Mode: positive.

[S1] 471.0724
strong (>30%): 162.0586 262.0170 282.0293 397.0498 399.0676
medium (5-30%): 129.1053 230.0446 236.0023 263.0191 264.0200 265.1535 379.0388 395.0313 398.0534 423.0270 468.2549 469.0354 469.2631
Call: Reads as metal adduct ion. It comes off at 2.7 min.

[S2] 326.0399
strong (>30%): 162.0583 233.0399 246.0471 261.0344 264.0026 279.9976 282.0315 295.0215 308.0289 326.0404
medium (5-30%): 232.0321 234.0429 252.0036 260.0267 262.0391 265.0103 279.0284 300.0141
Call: Mass differences fit H2O to 308.0289, C2H6O to 279.9976. [M+H]+ of C11H11N5O3S2, probably Urothion, CSc1c(C(O)CO)sc2nc3nc(N)[nH]c(=O)c3nc12. It comes off at 2.7 min.
Candidates for C11H11N5O3S2 [M+H]+, with the chance of each: Urothion, CSc1c(C(O)CO)sc2nc3nc(N)[nH]c(=O)c3nc12 80%; none of these 20%

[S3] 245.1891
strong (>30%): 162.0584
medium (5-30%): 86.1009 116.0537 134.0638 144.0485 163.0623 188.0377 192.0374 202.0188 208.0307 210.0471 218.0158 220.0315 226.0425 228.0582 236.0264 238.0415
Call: Ion formula probably C12H25N2O3+. This scan alone may not settle the call. Much of the strong signal is not assigned to this ion. It comes off at 2.8 min.

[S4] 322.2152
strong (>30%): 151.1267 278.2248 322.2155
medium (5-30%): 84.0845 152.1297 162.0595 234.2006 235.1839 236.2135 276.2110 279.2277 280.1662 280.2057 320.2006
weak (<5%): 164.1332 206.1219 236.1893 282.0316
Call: Mass differences fit C2H2O to 280.2057, CO2 to 278.2248, CH2O2 to 276.2110. It comes off at 2.8 min.

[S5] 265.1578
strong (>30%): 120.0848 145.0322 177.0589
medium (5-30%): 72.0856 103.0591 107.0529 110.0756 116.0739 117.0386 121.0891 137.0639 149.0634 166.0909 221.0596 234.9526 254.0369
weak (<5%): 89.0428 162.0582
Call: Ion C14H21N2O3+, likely [M+H]+ of C14H20N2O3; structure open. Much of the strong signal is not assigned to this ion. It comes off at 2.9 min.

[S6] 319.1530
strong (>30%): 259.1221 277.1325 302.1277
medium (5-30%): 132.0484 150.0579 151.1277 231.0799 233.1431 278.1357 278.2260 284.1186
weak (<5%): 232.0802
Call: Mass differences fit NH3 to 302.1277. Ion formula probably C14H19N6O3+. This scan alone may not settle the call. It comes off at 2.9 min.

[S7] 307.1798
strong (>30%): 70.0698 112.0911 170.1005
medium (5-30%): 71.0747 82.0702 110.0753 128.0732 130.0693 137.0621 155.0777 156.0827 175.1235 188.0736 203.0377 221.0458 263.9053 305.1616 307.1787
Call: Ion formula probably C15H23N4O3+. This spectrum alone may not be enough to confirm it. Much of the strong signal is not assigned to this ion. It comes off at 2.9 min.

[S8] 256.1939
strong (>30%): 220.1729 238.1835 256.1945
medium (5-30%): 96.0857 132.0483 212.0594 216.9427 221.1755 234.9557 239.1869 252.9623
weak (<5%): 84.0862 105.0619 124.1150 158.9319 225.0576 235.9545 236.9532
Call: Mass differences fit H2O to 238.1835, 2 H2O to 220.1729. It comes off at 3.0 min.

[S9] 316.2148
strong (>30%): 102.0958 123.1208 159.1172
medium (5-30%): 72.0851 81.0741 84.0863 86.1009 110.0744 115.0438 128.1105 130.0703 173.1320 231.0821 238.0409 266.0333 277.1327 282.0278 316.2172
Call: Composition C16H30NO5+; not identified further. This scan alone may not settle the call. Much of the strong signal is not assigned to this ion. It comes off at 3.0 min.

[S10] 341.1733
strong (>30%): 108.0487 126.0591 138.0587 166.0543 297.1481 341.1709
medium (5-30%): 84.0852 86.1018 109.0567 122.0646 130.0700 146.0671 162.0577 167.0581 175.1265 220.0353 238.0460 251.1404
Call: Reads as metal adduct ion. It comes off at 3.0 min.

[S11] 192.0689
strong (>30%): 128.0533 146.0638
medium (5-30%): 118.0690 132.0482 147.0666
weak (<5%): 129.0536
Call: Mass differences fit CH2O2 to 146.0638, C2H4O2 to 132.0482, CH2O2 + H2O to 128.0533. [M+H]+ of C7H13NO3S; best candidate, uncertain: N-acetyl-dl-methionine, CSCCC(NC(C)=O)C(=O)O. Class: Carboxylic acids and derivatives. It comes off at 3.0 min.
Candidates for C7H13NO3S [M+H]+, with the chance of each: N-acetyl-dl-methionine, CSCCC(NC(C)=O)C(=O)O 52%; CC(=O)CNC(CCS)C(=O)O 5%; none of these 43%

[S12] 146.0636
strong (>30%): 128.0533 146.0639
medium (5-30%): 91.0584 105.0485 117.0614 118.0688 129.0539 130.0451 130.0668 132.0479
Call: Mass differences fit H2O to 128.0533. Ion C6H12NOS+, likely [M+H]+ of C6H11NOS; structure open. This scan alone may not settle the call. It comes off at 3.1 min.

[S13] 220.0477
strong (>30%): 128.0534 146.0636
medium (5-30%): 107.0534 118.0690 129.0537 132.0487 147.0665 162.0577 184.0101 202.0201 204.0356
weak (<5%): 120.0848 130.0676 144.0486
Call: Formula candidates: C8H14NO2S2+ (49% of fragment height). It comes off at 3.1 min.

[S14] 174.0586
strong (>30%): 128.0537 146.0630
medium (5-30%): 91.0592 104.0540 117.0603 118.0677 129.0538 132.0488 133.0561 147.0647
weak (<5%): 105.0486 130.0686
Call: Mass differences fit CO to 146.0630, C2H2O to 132.0488, CH2O2 to 128.0537. Ion formula probably C7H12NO2S+. It comes off at 3.1 min.
Candidates for C7H13NO3S [M+H-H2O]+, with the chance of each: N-acetyl-dl-methionine, CSCCC(NC(C)=O)C(=O)O 21%; none of these 79%

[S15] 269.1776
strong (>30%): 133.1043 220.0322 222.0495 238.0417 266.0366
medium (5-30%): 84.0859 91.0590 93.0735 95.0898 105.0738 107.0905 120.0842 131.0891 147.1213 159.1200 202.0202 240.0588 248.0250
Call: Ion formula probably C15H25O4+. This scan alone may not settle the call. Much of the strong signal is not assigned to this ion. It comes off at 3.1 min.

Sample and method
Species: Mus musculus
Instrument: impact
Sample metadata: time: day 21 post-infection; material: feces; method: LC-MS C18 positive ESI, maXis Impact; treatment: Trypanosoma cruzi infection (CL+Luc); health: Chagas disease (infected); latitude and longitude as deposited: 32.84 N, 117.26 W; infection phase: post; extract: 50% methanol
Repository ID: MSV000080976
